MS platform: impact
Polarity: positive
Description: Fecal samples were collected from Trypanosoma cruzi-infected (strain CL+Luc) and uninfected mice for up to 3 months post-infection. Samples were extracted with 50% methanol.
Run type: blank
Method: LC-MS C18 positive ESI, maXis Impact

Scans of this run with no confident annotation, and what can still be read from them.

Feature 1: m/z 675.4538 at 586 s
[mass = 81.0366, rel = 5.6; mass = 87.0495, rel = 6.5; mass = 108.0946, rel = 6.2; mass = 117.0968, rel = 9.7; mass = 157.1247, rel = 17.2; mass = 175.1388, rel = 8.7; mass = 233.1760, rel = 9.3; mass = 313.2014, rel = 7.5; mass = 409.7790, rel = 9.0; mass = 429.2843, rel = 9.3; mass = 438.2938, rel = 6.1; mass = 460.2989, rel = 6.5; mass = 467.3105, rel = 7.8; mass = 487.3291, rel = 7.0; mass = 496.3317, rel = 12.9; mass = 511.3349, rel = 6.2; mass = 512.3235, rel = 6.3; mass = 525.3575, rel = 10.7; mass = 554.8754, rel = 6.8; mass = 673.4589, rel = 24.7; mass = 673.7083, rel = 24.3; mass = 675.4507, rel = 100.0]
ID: Formula: undetermined. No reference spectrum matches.

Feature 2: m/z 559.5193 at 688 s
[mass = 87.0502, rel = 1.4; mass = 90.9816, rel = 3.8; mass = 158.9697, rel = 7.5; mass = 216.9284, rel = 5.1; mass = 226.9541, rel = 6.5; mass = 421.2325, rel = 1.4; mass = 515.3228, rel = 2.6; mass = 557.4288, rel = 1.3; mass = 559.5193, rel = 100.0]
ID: Likely inorganic or metal-containing ion.

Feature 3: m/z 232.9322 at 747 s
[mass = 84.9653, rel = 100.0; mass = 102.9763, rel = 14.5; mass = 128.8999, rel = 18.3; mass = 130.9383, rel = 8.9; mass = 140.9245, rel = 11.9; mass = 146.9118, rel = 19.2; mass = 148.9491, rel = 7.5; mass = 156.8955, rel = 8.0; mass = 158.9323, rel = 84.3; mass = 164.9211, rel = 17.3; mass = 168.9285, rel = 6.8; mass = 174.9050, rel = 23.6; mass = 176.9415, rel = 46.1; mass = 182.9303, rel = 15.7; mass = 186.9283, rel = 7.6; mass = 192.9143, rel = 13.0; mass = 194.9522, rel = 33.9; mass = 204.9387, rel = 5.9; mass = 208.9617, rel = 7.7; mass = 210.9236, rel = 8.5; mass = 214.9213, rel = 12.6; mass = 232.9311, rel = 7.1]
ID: Likely inorganic or metal-containing ion.
